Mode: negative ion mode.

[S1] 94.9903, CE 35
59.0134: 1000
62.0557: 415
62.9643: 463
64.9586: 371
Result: The ion is C2H4ClO2-. This scan alone may not settle the call. Observed at 2.0 min.
Chance of each structure for C2H5ClO2 [M-H]-: 1-chloroethane-1,1-diol, CC(O)(O)Cl (0.28) | 2-chloroethane-1,1-diol, OC(O)CCl (0.10) | 1-chloroethane-1,2-diol, OCC(O)Cl (0.07) | none of these (0.55)
Annotated peaks: m/z 62.9643 CClO- (loss of CH4O) | m/z 59.0134 C2H3O2- (loss of HCl)

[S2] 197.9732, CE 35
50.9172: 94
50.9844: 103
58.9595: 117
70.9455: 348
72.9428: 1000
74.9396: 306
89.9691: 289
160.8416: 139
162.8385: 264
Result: Likely inorganic or metal-containing ion. Observed at 2.1 min.

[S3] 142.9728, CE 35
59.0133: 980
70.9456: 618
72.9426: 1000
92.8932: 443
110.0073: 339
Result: Likely inorganic or metal-containing ion. The spectrum may be mixed. Observed at 1.8 min.

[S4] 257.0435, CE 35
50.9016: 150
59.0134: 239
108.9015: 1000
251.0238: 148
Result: Likely inorganic or metal-containing ion. This scan alone may not settle the call. Observed at 1.8 min.

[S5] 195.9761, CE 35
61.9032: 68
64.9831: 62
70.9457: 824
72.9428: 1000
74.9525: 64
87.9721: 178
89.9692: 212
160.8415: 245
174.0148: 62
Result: Likely inorganic or metal-containing ion. Observed at 1.9 min.

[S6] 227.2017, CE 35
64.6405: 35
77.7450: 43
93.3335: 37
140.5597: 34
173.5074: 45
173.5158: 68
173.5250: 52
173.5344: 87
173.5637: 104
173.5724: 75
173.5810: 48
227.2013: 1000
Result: Ion formula probably C14H27O2-. This scan alone may not settle the call. Observed at 2.0 min.

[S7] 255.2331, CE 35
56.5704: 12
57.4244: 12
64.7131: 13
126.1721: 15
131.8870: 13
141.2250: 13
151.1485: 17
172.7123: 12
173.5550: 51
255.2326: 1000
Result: Ion formula probably C16H31O2-. This scan alone may not settle the call. Observed at 2.0 min.

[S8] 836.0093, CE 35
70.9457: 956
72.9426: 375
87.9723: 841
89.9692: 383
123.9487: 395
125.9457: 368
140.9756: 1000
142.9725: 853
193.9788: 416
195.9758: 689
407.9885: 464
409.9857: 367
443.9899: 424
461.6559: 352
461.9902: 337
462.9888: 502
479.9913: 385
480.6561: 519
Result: Likely multiply charged ion. Another ion of the same compound would help confirm this. The spectrum may be mixed. Observed at 2.0 min.

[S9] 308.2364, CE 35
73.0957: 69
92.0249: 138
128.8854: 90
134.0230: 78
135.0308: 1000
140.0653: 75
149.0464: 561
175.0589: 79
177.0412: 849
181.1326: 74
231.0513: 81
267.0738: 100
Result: No confident formula. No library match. Observed at 1.8 min.

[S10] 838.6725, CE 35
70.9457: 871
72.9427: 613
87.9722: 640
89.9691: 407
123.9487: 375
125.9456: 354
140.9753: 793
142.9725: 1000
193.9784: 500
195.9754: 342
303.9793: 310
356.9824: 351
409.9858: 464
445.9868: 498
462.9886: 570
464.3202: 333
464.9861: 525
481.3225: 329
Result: Likely multiply charged ion. Another ion of the same compound would help confirm this. The spectrum may be mixed. Observed at 1.9 min.

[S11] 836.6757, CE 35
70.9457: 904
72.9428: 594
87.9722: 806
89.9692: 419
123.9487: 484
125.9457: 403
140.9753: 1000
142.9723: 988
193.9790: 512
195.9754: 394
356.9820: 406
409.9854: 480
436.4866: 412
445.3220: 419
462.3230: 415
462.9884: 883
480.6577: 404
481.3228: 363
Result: Likely multiply charged ion. Another ion of the same compound would help confirm this. The spectrum may be mixed. Observed at 2.1 min.

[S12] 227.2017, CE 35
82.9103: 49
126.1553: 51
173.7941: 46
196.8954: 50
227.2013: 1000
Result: Ion formula probably C14H27O2-. Observed at 2.0 min.

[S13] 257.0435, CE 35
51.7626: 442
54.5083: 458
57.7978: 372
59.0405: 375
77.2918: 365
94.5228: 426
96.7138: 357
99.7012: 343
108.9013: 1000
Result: Likely inorganic or metal-containing ion. This scan alone may not settle the call. Observed at 2.1 min.

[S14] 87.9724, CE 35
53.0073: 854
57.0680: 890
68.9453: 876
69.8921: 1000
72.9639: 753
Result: Likely inorganic or metal-containing ion. Observed at 1.9 min.

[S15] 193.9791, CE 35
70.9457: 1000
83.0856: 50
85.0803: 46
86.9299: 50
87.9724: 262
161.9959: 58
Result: Likely inorganic or metal-containing ion. Observed at 2.0 min.

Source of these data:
Organism: Vibrio cholerae
MS platform: Thermo Fusion Orbitrap
Study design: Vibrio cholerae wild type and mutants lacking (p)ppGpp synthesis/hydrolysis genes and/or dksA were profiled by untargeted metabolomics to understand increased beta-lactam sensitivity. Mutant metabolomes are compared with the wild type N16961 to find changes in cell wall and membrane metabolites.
Material: bacterial cells
Method: hilic neg
Strain: N16961 background
Dataset: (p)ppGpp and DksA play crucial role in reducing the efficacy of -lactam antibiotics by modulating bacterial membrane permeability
